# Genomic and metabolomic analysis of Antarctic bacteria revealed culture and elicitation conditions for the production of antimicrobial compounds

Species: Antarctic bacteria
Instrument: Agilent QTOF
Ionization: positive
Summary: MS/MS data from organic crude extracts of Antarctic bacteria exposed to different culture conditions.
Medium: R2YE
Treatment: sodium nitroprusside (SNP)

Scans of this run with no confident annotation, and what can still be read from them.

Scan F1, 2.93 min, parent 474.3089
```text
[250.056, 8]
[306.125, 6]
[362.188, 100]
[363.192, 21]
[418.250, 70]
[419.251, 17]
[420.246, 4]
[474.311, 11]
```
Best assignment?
Tentative composition C28H45NO3P+. Confidence 0.53.
Chance of each structure for C28H44NO3P [M+H]+: 13% CC(C)(C)c1ccc(OP(N)(=O)Oc2ccc(C(C)(C)C)cc2C(C)(C)C)c(C(C)(C)C)c1 (in silico); 87% none of these
Annotated peaks: 474.311 precursor; 418.250 C24H37NO3P+ (loss of C4H8); 362.188 C20H29NO3P+; 306.125 C16H21NO3P+

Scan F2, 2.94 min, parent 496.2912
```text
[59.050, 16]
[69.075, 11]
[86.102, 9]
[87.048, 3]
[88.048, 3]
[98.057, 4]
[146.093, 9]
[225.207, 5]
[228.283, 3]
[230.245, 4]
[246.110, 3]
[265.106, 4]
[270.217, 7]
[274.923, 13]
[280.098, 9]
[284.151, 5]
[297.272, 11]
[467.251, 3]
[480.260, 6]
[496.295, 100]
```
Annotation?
Tentative composition C28H44NNaO3P+. This ion alone may not settle the call.

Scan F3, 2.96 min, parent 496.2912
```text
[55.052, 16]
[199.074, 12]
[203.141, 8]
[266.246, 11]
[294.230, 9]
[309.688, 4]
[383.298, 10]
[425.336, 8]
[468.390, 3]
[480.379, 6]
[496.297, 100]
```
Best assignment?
Tentative composition C28H44NNaO3P+. This ion alone may not settle the call.

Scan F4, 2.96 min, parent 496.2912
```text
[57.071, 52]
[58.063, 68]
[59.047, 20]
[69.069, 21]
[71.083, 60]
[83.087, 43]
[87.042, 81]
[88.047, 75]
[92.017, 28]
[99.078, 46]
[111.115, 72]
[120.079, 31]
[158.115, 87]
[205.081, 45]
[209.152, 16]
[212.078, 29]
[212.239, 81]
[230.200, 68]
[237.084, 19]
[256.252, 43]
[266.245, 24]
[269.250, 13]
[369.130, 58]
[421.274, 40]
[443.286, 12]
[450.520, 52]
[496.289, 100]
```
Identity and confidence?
Tentative composition C28H44NNaO3P+. This ion alone may not settle the call.

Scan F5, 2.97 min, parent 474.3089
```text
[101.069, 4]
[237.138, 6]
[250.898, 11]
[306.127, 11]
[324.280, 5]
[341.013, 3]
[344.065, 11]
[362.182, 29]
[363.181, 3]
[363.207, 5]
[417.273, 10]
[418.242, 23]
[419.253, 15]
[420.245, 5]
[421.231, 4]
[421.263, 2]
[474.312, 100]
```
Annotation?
Tentative composition C28H45NO3P+. This scan alone may not settle the call.

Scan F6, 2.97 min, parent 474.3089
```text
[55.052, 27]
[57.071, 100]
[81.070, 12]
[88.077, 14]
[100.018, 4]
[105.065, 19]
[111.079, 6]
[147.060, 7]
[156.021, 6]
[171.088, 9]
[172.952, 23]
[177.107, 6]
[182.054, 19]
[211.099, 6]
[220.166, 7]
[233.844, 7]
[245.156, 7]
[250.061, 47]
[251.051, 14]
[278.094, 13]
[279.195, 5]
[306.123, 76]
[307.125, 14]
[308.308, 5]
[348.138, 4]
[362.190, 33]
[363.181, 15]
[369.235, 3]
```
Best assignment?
C28H45NO3P+; most likely C28H44NO3P as [M+H]+. No structure assigned. This scan alone may not settle the call. Confidence 0.70.
Chance of each structure for C28H44NO3P [M+H]+: 13% CC(C)(C)c1ccc(OP(N)(=O)Oc2ccc(C(C)(C)C)cc2C(C)(C)C)c(C(C)(C)C)c1 (in silico); 87% none of these
Annotated peaks: 362.190 C20H29NO3P+; 306.123 C16H21NO3P+; 278.094 C14H17NO3P+; 250.061 C12H13NO3P+; 81.070 C6H9+; 57.071 C4H9+

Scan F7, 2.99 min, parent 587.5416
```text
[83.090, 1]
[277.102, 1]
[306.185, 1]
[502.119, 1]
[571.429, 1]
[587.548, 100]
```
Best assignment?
Composition C36H72N2NaO2+; not identified further. This ion alone may not settle the call.

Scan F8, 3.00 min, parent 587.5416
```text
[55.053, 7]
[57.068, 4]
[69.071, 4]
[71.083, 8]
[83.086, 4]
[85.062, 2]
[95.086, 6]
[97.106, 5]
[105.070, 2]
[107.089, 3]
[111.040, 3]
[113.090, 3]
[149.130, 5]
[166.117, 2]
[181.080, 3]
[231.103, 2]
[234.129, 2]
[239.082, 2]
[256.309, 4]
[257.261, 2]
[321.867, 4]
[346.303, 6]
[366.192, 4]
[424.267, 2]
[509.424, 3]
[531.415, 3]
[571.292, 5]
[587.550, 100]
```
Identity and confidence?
Tentative composition C36H72N2NaO2+. This ion alone may not settle the call.

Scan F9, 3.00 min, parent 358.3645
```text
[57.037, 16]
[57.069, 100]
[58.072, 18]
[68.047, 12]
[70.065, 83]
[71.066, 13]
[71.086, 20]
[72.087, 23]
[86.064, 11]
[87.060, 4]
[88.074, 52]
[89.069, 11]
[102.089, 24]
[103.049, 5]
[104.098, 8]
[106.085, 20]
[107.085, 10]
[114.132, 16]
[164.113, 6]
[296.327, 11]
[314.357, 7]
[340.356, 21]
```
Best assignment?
Tentative composition C22H48NO2+. This scan alone may not settle the call. Confidence 0.88.
Annotated peaks: 340.356 C22H46NO+ (loss of H2O); 107.085 C8H11+; 106.085 C4H12NO2+; 88.074 C4H10NO+; 71.086 C5H11+; 70.065 C4H8N+; 57.069 C4H9+

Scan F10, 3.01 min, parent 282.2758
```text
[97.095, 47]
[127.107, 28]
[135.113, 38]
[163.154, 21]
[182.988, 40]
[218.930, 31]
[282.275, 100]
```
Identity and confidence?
Composition C18H36NO+; not identified further. This scan alone may not settle the call.

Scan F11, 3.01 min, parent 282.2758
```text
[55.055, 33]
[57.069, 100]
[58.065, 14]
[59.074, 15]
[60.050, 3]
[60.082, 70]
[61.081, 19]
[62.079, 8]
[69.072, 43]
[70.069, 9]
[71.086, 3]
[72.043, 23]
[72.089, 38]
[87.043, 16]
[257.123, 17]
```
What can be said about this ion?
Tentative composition C18H36NO+. This scan alone may not settle the call. Confidence 0.84.
Annotated peaks: 72.043 C3H6NO+; 60.082 C3H10N+; 58.065 C3H8N+; 57.069 C4H9+; 55.055 C4H7+

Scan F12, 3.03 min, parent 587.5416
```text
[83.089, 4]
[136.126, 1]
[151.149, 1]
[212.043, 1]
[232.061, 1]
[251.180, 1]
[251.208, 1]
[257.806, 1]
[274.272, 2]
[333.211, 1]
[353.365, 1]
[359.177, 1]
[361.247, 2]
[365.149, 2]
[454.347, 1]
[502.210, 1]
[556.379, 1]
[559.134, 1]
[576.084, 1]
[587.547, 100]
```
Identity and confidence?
Composition C36H72N2NaO2+; not identified further. This ion alone may not settle the call.

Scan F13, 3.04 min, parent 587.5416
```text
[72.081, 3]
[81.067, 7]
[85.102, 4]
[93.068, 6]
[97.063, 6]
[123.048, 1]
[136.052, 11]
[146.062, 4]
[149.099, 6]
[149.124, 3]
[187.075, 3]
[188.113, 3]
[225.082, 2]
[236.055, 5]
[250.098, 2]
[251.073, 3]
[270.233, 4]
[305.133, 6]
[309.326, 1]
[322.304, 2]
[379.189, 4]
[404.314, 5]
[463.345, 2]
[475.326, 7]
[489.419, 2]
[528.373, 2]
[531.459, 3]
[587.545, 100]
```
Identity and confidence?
Tentative composition C36H72N2NaO2+. This ion alone may not settle the call.

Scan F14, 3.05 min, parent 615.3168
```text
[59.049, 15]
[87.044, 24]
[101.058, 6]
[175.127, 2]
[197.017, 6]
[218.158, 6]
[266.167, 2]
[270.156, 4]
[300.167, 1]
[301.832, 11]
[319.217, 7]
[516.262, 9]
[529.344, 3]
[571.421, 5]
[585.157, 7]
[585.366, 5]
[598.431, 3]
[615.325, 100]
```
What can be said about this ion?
Low-mass fragments fit 87.044 C4H7O2+, 59.049 C3H7O+.

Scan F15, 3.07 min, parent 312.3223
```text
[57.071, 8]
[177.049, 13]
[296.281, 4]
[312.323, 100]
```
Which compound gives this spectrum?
Composition C20H42NO+; not identified further. This scan alone may not settle the call.

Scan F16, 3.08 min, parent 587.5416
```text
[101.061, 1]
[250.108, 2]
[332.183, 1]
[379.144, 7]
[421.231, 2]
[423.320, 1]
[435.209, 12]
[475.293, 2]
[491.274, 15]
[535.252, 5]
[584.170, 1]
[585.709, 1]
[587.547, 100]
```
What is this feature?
Composition C36H72N2NaO2+; not identified further. This ion alone may not settle the call.

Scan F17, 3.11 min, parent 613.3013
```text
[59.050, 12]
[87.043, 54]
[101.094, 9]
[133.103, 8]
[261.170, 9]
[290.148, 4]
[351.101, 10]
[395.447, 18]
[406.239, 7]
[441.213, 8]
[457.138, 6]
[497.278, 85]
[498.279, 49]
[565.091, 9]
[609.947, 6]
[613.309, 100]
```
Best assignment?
Low-mass fragments fit 87.043 C4H7O2+, 59.050 C3H7O+.

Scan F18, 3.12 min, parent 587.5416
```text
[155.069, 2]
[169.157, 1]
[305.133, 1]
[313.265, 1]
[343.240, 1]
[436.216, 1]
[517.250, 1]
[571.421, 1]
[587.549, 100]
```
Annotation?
Tentative composition C36H72N2NaO2+. This ion alone may not settle the call.

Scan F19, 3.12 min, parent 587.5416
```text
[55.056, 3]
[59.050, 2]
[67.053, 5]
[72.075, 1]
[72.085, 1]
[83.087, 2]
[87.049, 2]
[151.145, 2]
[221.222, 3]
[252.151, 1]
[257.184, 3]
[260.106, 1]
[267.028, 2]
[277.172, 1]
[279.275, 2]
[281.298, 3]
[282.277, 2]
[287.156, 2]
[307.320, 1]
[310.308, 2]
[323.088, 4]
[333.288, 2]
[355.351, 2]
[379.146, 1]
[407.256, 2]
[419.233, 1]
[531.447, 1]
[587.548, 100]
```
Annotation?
Composition C36H72N2NaO2+; not identified further. This ion alone may not settle the call.
